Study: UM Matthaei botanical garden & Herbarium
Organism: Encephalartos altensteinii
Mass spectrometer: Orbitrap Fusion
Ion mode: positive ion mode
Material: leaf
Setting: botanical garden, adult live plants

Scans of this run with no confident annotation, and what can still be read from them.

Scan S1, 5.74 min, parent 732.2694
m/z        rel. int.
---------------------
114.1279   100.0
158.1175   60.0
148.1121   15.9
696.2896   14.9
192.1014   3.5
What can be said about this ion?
Low-mass fragments fit 148.1121 C10H14N+, 114.1279 C7H16N+.

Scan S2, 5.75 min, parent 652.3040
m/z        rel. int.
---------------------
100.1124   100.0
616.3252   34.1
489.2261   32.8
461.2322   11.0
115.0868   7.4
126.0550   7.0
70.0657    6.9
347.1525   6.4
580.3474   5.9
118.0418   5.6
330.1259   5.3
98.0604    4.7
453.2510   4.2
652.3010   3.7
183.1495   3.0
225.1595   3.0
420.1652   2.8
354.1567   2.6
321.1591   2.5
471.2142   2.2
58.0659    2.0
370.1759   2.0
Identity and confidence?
Low-mass fragments fit 115.0868 C5H11N2O+, 100.1124 C6H14N+, 70.0657 C4H8N+.

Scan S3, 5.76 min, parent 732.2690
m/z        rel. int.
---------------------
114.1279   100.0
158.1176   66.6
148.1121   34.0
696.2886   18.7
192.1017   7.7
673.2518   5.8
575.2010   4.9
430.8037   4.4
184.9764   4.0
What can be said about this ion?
Low-mass fragments fit 148.1121 C10H14N+, 114.1279 C7H16N+.

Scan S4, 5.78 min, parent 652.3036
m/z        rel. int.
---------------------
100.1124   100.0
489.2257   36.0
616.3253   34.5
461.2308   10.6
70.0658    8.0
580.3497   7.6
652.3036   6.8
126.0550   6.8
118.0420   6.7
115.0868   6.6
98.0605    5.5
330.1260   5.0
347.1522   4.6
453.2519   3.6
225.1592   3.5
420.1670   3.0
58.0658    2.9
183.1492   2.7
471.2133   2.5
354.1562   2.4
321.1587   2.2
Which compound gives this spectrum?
Losses from the precursor: HCl to 616.3253. Low-mass fragments fit 126.0550 C6H8NO2+, 115.0868 C5H11N2O+, 100.1124 C6H14N+, 98.0605 C5H8NO+, 70.0658 C4H8N+.

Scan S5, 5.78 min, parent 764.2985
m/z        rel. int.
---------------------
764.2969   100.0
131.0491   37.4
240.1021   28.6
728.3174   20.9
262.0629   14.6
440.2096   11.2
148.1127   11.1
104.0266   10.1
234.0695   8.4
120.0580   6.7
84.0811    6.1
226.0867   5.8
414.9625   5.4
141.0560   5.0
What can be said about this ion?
Low-mass fragments fit 148.1127 C10H14N+, 84.0811 C5H10N+. Possible markers: 84.0811 (lysine or pipecolate immonium).

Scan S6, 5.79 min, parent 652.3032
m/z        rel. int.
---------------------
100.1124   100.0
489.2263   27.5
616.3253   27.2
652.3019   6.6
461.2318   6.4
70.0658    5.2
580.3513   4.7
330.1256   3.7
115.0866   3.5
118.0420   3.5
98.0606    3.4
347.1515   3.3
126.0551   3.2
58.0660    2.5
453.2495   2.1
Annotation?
Losses from the precursor: HCl to 616.3253. Low-mass fragments fit 100.1124 C6H14N+, 70.0658 C4H8N+.

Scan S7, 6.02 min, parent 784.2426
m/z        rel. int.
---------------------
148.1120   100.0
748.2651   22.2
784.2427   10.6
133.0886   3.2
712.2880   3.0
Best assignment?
Losses from the precursor: HCl to 748.2651. Low-mass fragments fit 148.1120 C10H14N+.

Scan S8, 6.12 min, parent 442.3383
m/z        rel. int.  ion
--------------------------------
59.0499    100.0      C3H7O+
117.0911   62.5       C6H13O2+
175.1329   30.6       C9H19O3+
57.0342    10.8       C3H5O+
233.1740   6.5        C12H25O4+
337.1364   6.0
99.0811    4.4        C6H11O+
337.1815   4.1
425.3098   3.9
115.0750   3.6
337.2736   3.5
365.7085   3.2
235.8540   3.2
428.5163   2.6
Identity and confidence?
[M+NH4]+ of C21H44O8, probably PPG (7), CC(O)COC(C)COC(C)COC(C)COC(C)COC(C)COC(C)CO. Class: Organooxygen compounds. (p = 0.86).
Structure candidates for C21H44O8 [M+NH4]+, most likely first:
  PPG (7), CC(O)COC(C)COC(C)COC(C)COC(C)COC(C)COC(C)CO 0.86
  CC(O)COCC(C)OCC(C)OCC(C)OCC(C)OCC(C)OCC(C)O 0.03
  something else 0.11
